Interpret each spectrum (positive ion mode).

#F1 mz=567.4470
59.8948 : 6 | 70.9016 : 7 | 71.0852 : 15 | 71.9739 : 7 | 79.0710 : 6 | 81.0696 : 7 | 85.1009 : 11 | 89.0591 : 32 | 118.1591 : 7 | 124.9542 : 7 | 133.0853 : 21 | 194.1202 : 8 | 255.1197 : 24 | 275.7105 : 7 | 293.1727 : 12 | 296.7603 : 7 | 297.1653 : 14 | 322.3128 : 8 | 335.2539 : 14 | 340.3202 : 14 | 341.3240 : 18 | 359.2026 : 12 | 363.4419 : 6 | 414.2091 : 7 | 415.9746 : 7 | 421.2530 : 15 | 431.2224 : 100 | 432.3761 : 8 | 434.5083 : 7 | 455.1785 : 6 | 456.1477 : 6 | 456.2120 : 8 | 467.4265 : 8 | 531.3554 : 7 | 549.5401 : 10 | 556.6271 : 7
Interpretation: Ion formula probably C30H63O9+. Retention 10.5 min.

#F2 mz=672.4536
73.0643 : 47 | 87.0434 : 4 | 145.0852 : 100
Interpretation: Likely formula C32H62O13 ([M+NH4]+, ion C32H66NO13+). Estimated probability 0.88. Retention 9.7 min.
Annotated peaks: 73.0643 C4H9O+; 145.0852 C7H13O3+

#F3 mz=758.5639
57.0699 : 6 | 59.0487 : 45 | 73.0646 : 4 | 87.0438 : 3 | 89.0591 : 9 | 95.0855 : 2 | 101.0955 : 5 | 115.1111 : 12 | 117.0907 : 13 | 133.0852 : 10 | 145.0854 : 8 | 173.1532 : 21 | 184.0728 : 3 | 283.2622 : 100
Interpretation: Tentatively CCCCCCCCCCCCCCCC(=O)OCCOCCOCCOCCOCCOCCOCCOCCOCCOCCOCCO or a related isomer (C38H76O13, [M+NH4]+). This scan alone may not settle the call. Estimated probability 0.61. Retention 10.8 min.
Annotated peaks: 57.0699 C4H9+; 59.0487 C3H7O+; 89.0591 C4H9O2+; 101.0955 C6H13O+; 115.1111 C7H15O+; 117.0907 C6H13O2+; 133.0852 C6H13O3+; 145.0854 C7H13O3+; 173.1532 C10H21O2+; 283.2622 C18H35O2+
Chance of each structure for C38H76O13 [M+NH4]+: CCCCCCCCCCCCCCCC(=O)OCCOCCOCCOCCOCCOCCOCCOCCOCCOCCOCCO 61%; other 39%

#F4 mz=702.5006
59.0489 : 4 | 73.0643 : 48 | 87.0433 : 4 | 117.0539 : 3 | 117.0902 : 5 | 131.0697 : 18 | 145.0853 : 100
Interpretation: Ion formula probably C34H72NO13+. Estimated probability 0.68. Retention 9.4 min.
Annotated peaks: 73.0643 C4H9O+; 117.0902 C6H13O2+; 131.0697 C6H11O3+; 145.0853 C7H13O3+

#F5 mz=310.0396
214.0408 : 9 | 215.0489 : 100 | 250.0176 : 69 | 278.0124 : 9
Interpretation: Tentatively methyl 2-[2-(2,6-dichloroanilino)phenyl]acetate, COC(=O)Cc1ccccc1Nc1c(Cl)cccc1Cl (C15H13Cl2NO2, [M+H]+). Estimated probability 0.66. Retention 9.5 min.
Annotated peaks: 214.0408 C13H9ClN+ (C2H5ClO2 lost); 215.0489 C13H10ClN+•; 250.0176 C13H10Cl2N+ (C2H4O2 lost); 278.0124 C14H10Cl2NO+ (CH4O lost)
Chance of each structure for C15H13Cl2NO2 [M+H]+: methyl 2-[2-(2,6-dichloroanilino)phenyl]acetate, COC(=O)Cc1ccccc1Nc1c(Cl)cccc1Cl 66%; other 34%

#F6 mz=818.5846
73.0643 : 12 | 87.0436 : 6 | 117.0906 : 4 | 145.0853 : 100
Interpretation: Low-mass fragments fit 145.0853 C7H13O3+, 87.0436 C4H7O2+, 73.0643 C4H9O+. Formula: undetermined. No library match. Retention 9.9 min.

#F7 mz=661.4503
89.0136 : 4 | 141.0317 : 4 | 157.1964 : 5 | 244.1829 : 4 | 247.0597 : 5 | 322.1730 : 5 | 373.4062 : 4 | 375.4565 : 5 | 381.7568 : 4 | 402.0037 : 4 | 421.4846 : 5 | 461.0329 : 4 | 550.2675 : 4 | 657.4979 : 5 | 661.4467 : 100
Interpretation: Ion formula probably C35H65O11+. This scan alone may not settle the call. Retention 9.7 min.

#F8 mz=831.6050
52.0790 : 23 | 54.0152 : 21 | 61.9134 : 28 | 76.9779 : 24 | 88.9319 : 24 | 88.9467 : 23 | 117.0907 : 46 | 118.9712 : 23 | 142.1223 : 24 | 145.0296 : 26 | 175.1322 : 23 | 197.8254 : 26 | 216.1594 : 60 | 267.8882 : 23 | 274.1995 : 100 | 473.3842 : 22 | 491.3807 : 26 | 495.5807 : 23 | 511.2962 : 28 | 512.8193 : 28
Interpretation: Ion formula probably C42H87O15+. This scan alone may not settle the call. Retention 9.6 min.

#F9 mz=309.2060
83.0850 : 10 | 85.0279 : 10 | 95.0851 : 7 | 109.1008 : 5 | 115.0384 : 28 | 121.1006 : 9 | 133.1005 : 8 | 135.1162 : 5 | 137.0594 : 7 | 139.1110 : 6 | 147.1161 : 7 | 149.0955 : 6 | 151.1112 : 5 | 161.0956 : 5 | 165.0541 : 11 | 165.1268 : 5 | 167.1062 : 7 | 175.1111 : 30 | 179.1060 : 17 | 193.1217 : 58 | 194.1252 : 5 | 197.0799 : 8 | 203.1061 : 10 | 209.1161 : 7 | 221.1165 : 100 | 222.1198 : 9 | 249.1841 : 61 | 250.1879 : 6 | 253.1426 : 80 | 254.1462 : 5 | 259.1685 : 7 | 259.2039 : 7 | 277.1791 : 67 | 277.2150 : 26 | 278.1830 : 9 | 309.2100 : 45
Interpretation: Likely formula C18H28O4 ([M+H]+, ion C18H29O4+). Estimated probability 0.72. Retention 9.3 min.
Annotated peaks: 83.0850 C6H11+; 85.0279 C4H5O2+; 95.0851 C7H11+; 109.1008 C8H13+; 115.0384 C5H7O3+; 121.1006 C9H13+; 133.1005 C10H13+; 135.1162 C10H15+; 137.0594 C8H9O2+; 139.1110 C9H15O+; 147.1161 C11H15+; 149.0955 C10H13O+; 151.1112 C10H15O+; 161.0956 C11H13O+; 165.0541 C9H9O3+; 165.1268 C11H17O+; 167.1062 C10H15O2+; 175.1111 C12H15O+; 179.1060 C11H15O2+; 193.1217 C12H17O2+; 197.0799 C10H13O4+; 209.1161 C12H17O3+; 221.1165 C13H17O3+ (C5H12O lost); 249.1841 C16H25O2+ (C2H4O2 lost); 253.1426 C14H21O4+ (C4H8 lost); 259.1685 C17H23O2+ (CH6O2 lost); 277.1791 C17H25O3+ (CH4O lost)

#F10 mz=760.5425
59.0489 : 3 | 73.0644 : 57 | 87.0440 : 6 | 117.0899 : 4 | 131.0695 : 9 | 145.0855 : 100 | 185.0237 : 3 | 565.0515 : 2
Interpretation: Low-mass fragments fit 145.0855 C7H13O3+, 131.0695 C6H11O3+, 87.0440 C4H7O2+, 73.0644 C4H9O+. Formula: undetermined. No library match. Retention 9.6 min.

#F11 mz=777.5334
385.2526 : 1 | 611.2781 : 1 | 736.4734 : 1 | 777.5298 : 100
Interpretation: Ion formula probably C39H78NaO13+. This ion alone may not settle the call. Retention 10.2 min.

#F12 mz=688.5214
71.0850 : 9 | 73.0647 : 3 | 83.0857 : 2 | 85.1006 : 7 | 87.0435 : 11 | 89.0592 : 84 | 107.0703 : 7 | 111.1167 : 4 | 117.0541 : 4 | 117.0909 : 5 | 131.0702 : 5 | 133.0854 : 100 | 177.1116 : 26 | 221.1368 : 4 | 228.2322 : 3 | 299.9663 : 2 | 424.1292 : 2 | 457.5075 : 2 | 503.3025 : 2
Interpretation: Likely formula C34H70O12 ([M+NH4]+, ion C34H74NO12+). Class: Organooxygen compounds. Estimated probability 0.85. Retention 9.8 min.
Annotated peaks: 71.0850 C5H11+; 85.1006 C6H13+; 87.0435 C4H7O2+; 89.0592 C4H9O2+; 107.0703 C4H11O3+; 117.0541 C5H9O3+; 117.0909 C6H13O2+; 131.0702 C6H11O3+; 133.0854 C6H13O3+; 177.1116 C8H17O4+; 221.1368 C10H21O5+
Chance of each structure for C34H70O12 [M+NH4]+: CCCCCCCCCCCCOCCOCCOCCOCCOCCOCCOCCOCCOCCOCCOCCO 36%; CCCCCCCCCCC(C)OCCOCCOCCOCCOCCOCCOCCOCCOCCOCCOCCO (in silico) 4%; other 60%

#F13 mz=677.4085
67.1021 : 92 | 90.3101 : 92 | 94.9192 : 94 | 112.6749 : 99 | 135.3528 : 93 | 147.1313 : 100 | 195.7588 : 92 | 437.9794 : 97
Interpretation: Ion formula probably C32H62NaO13+. This ion alone may not settle the call. Some main peaks are unassigned, so the spectrum may be mixed. Retention 9.7 min.

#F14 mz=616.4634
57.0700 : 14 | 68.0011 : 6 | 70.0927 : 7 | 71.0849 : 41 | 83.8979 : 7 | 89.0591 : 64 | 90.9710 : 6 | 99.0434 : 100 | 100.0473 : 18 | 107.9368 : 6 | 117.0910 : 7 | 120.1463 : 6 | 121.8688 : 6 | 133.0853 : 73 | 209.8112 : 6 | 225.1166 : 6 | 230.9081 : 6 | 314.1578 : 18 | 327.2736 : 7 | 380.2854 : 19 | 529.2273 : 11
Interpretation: Tentatively CCCCCCCCCCOCCOCCOCCOCCOCCOCCOCCOCCOCCOCCO or a related isomer (C30H62O11, [M+NH4]+). Estimated probability 0.51. Retention 9.4 min.
Annotated peaks: 57.0700 C4H9+; 71.0849 C5H11+; 89.0591 C4H9O2+; 99.0434 C5H7O2+; 117.0910 C6H13O2+; 133.0853 C6H13O3+; 314.1578 C15H24NO6+
Chance of each structure for C30H62O11 [M+NH4]+: CCCCCCCCCCOCCOCCOCCOCCOCCOCCOCCOCCOCCOCCO 36%; other 64%

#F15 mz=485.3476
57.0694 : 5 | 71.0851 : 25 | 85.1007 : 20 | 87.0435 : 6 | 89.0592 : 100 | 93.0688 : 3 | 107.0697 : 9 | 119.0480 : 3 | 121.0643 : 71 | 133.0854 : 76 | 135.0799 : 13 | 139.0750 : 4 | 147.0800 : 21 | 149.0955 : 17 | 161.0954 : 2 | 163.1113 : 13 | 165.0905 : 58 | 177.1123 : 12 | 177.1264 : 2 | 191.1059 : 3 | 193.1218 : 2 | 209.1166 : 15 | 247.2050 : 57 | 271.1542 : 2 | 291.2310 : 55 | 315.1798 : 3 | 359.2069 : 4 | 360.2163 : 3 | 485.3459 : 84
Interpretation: Tentatively CCCCCCCCCc1ccc(OCCOCCOCCOCCOCCOCCO)cc1 or a related isomer (C27H48O7, [M+H]+). Class: Phenol ethers. Estimated probability 0.53. Retention 9.9 min.
Annotated peaks: 57.0694 C4H9+; 71.0851 C5H11+; 85.1007 C6H13+; 87.0435 C4H7O2+; 107.0697 C4H11O3+; 121.0643 C8H9O+; 135.0799 C9H11O+; 139.0750 C8H11O2+; 147.0800 C10H11O+; 149.0955 C10H13O+; 163.1113 C11H15O+; 165.0905 C10H13O2+; 209.1166 C12H17O3+; 247.2050 C17H27O+; 291.2310 C19H31O2+; 485.3459 precursor
Chance of each structure for C27H48O7 [M+H]+: CCCCCCCCCc1ccc(OCCOCCOCCOCCOCCOCCO)cc1 32%; CCCCCCC(C)(C)c1ccc(OCCOCCOCCOCCOCCOCCO)cc1 12%; CCC(C)CCC(CC)c1ccc(OCCOCCOCCOCCOCCOCCO)cc1 4%; other 52%

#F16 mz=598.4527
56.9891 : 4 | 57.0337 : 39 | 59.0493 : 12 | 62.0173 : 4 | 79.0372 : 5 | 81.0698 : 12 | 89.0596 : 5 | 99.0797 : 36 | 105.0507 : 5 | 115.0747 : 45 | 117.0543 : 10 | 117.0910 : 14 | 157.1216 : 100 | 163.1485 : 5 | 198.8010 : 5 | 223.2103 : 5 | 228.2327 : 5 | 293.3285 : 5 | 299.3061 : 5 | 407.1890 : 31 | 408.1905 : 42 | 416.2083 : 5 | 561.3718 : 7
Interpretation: Likely formula C30H60O10 ([M+NH4]+, ion C30H64NO10+). Estimated probability 0.86. Retention 9.5 min.
Annotated peaks: 57.0337 C3H5O+; 59.0493 C3H7O+; 81.0698 C6H9+; 89.0596 C4H9O2+; 99.0797 C6H11O+; 115.0747 C6H11O2+; 117.0543 C5H9O3+; 117.0910 C6H13O2+; 157.1216 C9H17O2+
Chance of each structure for C30H60O10 [M+NH4]+: C=CCOCC(C)OCC(C)OCC(C)OCC(C)OCC(C)OCC(C)OCC(C)OCC(C)OCC(C)O (in silico) 18%; C=CCOC(C)COC(C)COC(C)COC(C)COC(C)COC(C)COC(C)COC(C)COC(C)CO (in silico) 5%; other 77%

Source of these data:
Source given for the study: environmental samples
Acquired on: LTQ Orbitrap Elite
Material: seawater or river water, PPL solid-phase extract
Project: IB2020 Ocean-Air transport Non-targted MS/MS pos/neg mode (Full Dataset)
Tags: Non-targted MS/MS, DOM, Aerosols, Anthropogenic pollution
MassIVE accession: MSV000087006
